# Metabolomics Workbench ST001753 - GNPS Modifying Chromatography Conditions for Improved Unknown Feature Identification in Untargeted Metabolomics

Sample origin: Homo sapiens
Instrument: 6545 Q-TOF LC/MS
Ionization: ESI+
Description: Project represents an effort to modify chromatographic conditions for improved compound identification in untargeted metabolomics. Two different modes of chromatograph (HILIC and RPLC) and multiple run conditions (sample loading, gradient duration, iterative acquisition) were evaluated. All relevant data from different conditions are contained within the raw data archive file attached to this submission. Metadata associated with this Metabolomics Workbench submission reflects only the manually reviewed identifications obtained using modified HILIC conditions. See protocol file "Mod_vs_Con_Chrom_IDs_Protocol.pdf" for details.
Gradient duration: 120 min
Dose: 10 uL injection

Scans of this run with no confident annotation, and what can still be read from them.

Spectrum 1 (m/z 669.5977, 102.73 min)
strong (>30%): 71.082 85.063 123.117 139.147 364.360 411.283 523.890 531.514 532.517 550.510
Fragments with one fitting formula: 139.147 C10H19+, 123.117 C9H15+. No confident formula. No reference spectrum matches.

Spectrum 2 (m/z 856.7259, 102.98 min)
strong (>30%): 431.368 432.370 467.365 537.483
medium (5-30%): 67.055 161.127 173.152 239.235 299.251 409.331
Fragments with one fitting formula: 67.055 C5H7+. No confident formula. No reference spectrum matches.

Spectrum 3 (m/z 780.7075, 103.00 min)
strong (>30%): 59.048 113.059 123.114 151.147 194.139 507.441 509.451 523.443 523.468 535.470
Ion formula probably C48H94NO6+.

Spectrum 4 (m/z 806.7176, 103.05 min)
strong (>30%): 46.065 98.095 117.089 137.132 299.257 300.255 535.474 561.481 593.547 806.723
Ion formula probably C50H96NO6+. A better scan would help confirm this.

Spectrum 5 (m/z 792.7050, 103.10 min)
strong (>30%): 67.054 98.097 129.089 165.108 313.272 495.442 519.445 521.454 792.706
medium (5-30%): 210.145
Ion formula C49H94NO6+; adduct and structure open.

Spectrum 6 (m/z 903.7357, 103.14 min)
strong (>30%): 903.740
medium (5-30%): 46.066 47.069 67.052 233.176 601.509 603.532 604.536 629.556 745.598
Fragments with one fitting formula: 46.066 C2H8N+. No confident formula. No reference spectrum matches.

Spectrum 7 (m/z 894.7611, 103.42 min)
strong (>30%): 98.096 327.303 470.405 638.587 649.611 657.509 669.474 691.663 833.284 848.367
Fragments with one fitting formula: 98.096 C6H12N+. No confident formula. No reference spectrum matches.

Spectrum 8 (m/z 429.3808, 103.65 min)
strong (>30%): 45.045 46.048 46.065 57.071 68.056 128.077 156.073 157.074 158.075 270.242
Fragments with one fitting formula: 57.071 C4H9+, 46.065 C2H8N+. No confident formula. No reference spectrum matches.

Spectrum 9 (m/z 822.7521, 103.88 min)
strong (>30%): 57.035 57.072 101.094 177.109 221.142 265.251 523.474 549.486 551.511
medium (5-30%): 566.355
Ion formula probably C51H100NO6+.

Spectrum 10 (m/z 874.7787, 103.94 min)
strong (>30%): 99.078 109.101 [C8H13+] 447.340 448.346 449.351 575.499 [C37H67O4+] 577.519 [C37H69O4+] 601.521 [C39H69O4+] 603.529 874.769
Ion formula probably C55H104NO6+. Class: Glycerolipids.

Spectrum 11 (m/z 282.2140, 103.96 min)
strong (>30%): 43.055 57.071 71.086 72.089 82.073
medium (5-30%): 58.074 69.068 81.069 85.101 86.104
Fragments with one fitting formula: 85.101 C6H13+, 81.069 C6H9+, 71.086 C5H11+, 57.071 C4H9+, 43.055 C3H7+. No confident formula. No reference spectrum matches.

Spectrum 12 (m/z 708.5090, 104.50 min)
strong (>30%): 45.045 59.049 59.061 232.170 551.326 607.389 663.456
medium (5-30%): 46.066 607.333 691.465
Mass differences fit C2H7N to 663.456. Fragments with one fitting formula: 59.061 C2H7N2+, 59.049 C3H7O+, 46.066 C2H8N+. No confident formula. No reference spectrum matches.

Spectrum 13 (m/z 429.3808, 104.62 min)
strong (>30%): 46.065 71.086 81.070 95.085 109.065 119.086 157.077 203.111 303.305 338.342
Fragments with one fitting formula: 119.086 C9H11+, 109.065 C7H9O+, 95.085 C7H11+, 81.070 C6H9+, 71.086 C5H11+, 46.065 C2H8N+. Candidate ion formulas, none certain: C28H49N2O+ (score 0.13, explains 59%). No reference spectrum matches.

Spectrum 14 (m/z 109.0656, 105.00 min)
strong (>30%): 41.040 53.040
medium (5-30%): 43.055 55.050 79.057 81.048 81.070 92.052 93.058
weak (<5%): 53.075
Mass differences fit CO to 81.070. Fragments with one fitting formula: 81.070 C6H9+, 43.055 C3H7+, 41.040 C3H5+. No confident formula. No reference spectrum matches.

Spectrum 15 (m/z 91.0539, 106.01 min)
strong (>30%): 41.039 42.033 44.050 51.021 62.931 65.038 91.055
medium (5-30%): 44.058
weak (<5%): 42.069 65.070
Ion formula probably C7H7+.

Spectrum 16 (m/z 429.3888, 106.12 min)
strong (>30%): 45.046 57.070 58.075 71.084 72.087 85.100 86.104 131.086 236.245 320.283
Fragments with one fitting formula: 131.086 C10H11+, 57.070 C4H9+. No confident formula. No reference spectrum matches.

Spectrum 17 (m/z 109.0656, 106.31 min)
strong (>30%): 41.039 [C3H5+ (loss of C4H4O)] 53.039 [C4H5+ (loss of C3H4O)] 77.038 [C6H5+ (loss of CH4O)] 79.054 [C6H7+ (loss of CH2O)] 81.070 [C6H9+ (loss of CO)]
medium (5-30%): 65.037 80.050 91.053 92.050
weak (<5%): 81.098
C7H9O+; most likely C7H8O as [M+H]+. No structure assigned.

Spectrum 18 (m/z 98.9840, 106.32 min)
strong (>30%): 80.974 [C2H2KO+ (loss of H2O)]
medium (5-30%): 41.040 43.019 [C2H3O+ (loss of HKO)] 55.055 62.963 [C2K+ (loss of 2 H2O)] 67.054 98.983 [precursor]
Ion formula probably C2H4KO2+.
Possible structures for C2H4O2 [M+K]+ (probability): acetate, CC(=O)O (27%) | other (73%)

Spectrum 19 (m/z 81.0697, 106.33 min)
strong (>30%): 41.039 [C3H5+ (loss of C3H4)] 53.039 [C4H5+ (loss of C2H4)] 77.039 79.054
medium (5-30%): 55.054 [C4H7+ (loss of C2H2)] 62.964 65.039 [C5H5+ (loss of CH4)] 66.046 81.070 [precursor]
weak (<5%): 51.023
Ion formula probably C6H9+.

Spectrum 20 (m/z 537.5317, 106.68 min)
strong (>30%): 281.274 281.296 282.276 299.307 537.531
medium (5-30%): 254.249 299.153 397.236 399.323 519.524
Mass differences fit H2O to 519.524. No confident formula. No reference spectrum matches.

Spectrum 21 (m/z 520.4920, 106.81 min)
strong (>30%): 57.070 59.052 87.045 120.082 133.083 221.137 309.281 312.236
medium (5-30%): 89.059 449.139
Fragments with one fitting formula: 120.082 C8H10N+, 89.059 C4H9O2+, 87.045 C4H7O2+, 57.070 C4H9+. Commonly read as 120.082 (phenylalanine immonium), 89.059 (polyethylene glycol unit), though other structures fit. No confident formula. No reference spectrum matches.

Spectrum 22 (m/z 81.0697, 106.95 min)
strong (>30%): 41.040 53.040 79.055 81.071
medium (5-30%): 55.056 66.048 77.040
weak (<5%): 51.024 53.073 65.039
Ion formula C6H9+; adduct and structure open. May be an in-source fragment.

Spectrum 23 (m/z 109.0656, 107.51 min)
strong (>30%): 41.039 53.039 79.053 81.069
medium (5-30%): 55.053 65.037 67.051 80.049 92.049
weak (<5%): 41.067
Fragments with one fitting formula: 53.039 C4H5+, 41.039 C3H5+. No confident formula. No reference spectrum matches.

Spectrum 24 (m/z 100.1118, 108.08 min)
strong (>30%): 44.051 53.040 55.054 [C4H7+ (loss of C2H7N)] 56.050 [C3H6N+ (loss of C3H8)] 100.112 [precursor]
medium (5-30%): 57.071 [C4H9+ (loss of C2H5N)] 58.066 [C3H8N+ (loss of C3H6)] 69.035 72.082 [C4H10N+ (loss of C2H4)]
weak (<5%): 53.054
C6H14N+; most likely C6H13N as [M+H]+. No structure assigned.

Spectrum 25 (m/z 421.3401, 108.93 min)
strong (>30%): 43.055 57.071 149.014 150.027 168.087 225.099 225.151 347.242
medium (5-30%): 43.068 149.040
Fragments with one fitting formula: 57.071 C4H9+, 43.055 C3H7+. No confident formula. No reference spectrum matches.

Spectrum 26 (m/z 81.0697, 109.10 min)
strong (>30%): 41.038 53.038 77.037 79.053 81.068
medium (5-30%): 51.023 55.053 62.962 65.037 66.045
The ion at 41.038 would be the monomer if this is a proton-bound dimer. Mass differences fit C2H4 to 53.038. Fragments with one fitting formula: 55.053 C4H7+, 51.023 C4H3+, 41.038 C3H5+. No confident formula. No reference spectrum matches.

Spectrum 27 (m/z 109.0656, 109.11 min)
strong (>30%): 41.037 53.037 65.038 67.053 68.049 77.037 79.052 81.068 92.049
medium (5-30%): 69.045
No confident formula. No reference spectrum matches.

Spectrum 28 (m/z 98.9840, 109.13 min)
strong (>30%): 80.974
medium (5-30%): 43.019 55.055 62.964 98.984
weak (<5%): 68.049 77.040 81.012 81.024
Mass differences fit H2O to 80.974, 2 H2O to 62.964. No confident formula. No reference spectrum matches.

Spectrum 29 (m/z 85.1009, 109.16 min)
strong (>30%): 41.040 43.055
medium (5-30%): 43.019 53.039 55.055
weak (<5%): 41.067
Ion formula probably C6H13+. May be an in-source fragment. Some main peaks are unassigned, so the spectrum may be mixed.

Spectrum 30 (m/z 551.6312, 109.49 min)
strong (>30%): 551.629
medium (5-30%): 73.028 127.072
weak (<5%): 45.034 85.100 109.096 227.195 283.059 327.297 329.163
Fragments with one fitting formula: 73.028 C3H5O2+, 45.034 C2H5O+. No confident formula. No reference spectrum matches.

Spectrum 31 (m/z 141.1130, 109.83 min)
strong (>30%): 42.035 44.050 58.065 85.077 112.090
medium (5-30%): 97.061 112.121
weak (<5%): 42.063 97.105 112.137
Ion formula probably C6H13N4+. Another ion of the same compound would help confirm this.

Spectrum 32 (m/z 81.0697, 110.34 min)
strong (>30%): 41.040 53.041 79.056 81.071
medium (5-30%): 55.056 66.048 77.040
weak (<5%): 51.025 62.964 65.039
Ion formula probably C6H9+. May be an in-source fragment. Some main peaks are unassigned, so the spectrum may be mixed.

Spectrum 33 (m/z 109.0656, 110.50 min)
strong (>30%): 41.039 [C3H5+ (loss of C4H4O)] 53.039 [C4H5+ (loss of C3H4O)] 65.040 66.047 67.054 [C5H7+ (loss of C2H2O)] 79.054 [C6H7+ (loss of CH2O)] 81.070 [C6H9+ (loss of CO)] 92.050
medium (5-30%): 77.037
weak (<5%): 66.075
C7H9O+; most likely C7H8O as [M+H]+. No structure assigned.

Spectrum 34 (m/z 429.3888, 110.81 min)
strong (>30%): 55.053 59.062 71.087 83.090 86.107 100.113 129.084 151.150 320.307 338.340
Fragments with one fitting formula: 100.113 C6H14N+. No confident formula. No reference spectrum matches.
